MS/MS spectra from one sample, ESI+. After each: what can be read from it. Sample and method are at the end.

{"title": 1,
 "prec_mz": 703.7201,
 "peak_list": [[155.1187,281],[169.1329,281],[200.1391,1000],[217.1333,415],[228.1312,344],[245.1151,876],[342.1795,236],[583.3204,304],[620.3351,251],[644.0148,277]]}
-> No confident formula. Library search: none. tR 5.6 min.

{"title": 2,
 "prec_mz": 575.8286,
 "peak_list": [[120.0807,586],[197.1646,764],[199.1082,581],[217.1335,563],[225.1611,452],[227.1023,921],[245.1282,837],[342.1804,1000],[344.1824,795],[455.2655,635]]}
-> No confident formula. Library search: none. tR 5.8 min.

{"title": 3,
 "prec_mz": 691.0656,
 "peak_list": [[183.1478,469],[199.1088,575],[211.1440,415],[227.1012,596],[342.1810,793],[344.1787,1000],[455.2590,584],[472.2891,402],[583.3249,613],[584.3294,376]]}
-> No confident formula. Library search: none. tR 5.8 min.

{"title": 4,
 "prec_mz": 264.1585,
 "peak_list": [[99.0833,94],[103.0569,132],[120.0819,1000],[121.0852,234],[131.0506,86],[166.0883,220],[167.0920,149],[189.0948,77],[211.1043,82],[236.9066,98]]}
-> [M+H]+ of C15H21NO3; a weak lead is Phe-C6:0, CCCCCC(=O)NC(Cc1ccccc1)C(=O)O or something close to it. This scan alone may not settle the call. Estimated probability 0.51. tR 6.0 min.
Assigned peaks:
  166.0883 = C9H12NO2+ loss of C6H10O
  131.0506 = C9H7O+ loss of C6H15NO2
  120.0819 = C8H10N+ loss of C7H12O3
Candidates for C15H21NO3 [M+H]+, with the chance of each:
  Phe-C6:0, CCCCCC(=O)NC(Cc1ccccc1)C(=O)O: 38%
  2-(4-methylpentanoylamino)-3-phenylpropanoic acid, CC(C)CCC(=O)NC(Cc1ccccc1)C(=O)O: 21%
  not listed: 41%

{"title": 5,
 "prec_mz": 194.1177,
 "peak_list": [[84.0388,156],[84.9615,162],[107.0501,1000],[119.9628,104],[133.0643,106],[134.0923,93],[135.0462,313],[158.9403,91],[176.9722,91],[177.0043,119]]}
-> Best ion formula, uncertain: C11H16NO2+. Estimated probability 0.85. tR 6.6 min.
Assigned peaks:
  135.0462 = C8H7O2+ loss of C3H9N
  133.0643 = C9H9O+ loss of C2H7NO
  107.0501 = C7H7O+ loss of C4H9NO

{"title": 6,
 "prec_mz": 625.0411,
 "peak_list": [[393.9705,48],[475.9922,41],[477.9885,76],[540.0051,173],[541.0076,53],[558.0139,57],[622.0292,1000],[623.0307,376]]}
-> Tentative formulas, best first: C23H22NaO17S+ 0.10. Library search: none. tR 6.7 min.

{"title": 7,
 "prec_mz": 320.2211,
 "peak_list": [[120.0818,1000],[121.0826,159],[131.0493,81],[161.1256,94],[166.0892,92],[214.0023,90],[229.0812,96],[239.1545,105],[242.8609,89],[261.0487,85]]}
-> [M+H]+ of C19H29NO3; a weak lead is Phe-C10:0, CCCCCCCCCC(=O)NC(Cc1ccccc1)C(=O)O or something close to it. Class: Carboxylic acids and derivatives. Estimated probability 0.70. tR 7.5 min.
Assigned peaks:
  131.0493 = C9H7O+ loss of C10H23NO2
  120.0818 = C8H10N+
Candidates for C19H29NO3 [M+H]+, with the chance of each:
  Phe-C10:0, CCCCCCCCCC(=O)NC(Cc1ccccc1)C(=O)O: 22%
  2-(3,7-dimethyloctanoylamino)-3-phenylpropanoic acid, CC(C)CCCC(C)CC(=O)NC(Cc1ccccc1)C(=O)O: 14%
  not listed: 64%

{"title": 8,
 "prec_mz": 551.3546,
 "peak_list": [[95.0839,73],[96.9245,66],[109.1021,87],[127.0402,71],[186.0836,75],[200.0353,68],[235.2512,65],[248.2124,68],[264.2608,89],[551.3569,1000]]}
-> Best ion formula, uncertain: C29H52NaO8+. This ion alone may not settle the call. tR 8.0 min.

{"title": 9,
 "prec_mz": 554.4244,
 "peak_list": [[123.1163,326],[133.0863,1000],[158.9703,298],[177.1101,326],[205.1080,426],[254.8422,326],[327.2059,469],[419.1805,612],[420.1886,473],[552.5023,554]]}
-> No confident formula. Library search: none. tR 8.4 min.

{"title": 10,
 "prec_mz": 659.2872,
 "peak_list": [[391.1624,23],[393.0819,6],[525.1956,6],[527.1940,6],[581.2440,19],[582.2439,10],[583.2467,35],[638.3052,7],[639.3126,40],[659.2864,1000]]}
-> Best ion formula, uncertain: C33H50NaO8P2+. tR 8.4 min.

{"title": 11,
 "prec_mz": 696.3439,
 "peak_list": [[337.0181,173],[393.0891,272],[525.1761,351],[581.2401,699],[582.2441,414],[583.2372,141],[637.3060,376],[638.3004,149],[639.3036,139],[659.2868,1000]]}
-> No confident formula. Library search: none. tR 8.5 min.

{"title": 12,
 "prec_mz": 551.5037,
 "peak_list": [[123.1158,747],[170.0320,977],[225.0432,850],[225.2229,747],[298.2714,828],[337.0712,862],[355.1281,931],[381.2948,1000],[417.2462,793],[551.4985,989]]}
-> Best ion formula, uncertain: C35H67O4+. tR 8.7 min.

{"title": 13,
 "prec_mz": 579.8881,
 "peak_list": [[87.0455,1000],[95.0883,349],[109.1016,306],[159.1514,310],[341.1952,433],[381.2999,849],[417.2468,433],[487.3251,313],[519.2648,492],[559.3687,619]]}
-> Fragments with one fitting formula: 159.1514 C8H19N2O+, 87.0455 C4H7O2+. No confident formula. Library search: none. tR 8.7 min.

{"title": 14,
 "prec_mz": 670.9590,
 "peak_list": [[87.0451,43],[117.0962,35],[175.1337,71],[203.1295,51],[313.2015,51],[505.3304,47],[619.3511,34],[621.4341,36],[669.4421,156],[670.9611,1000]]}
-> Fragments with one fitting formula: 87.0451 C4H7O2+. No confident formula. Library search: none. tR 8.8 min.

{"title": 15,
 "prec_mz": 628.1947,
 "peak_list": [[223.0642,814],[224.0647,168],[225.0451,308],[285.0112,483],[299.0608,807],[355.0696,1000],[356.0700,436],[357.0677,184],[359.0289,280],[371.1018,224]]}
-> Reads as siloxane background ion. Estimated probability 0.95. tR 8.9 min.

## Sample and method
MS platform: maxis
Preparation in this study: Untargeted reversed-phase C18 HRLC-MS/MS on a Bruker maxis instrument.
Study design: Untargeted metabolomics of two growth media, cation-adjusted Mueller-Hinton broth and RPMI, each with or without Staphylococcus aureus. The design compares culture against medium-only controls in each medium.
Run details: run type: medium control; medium: CA-MHB
Study: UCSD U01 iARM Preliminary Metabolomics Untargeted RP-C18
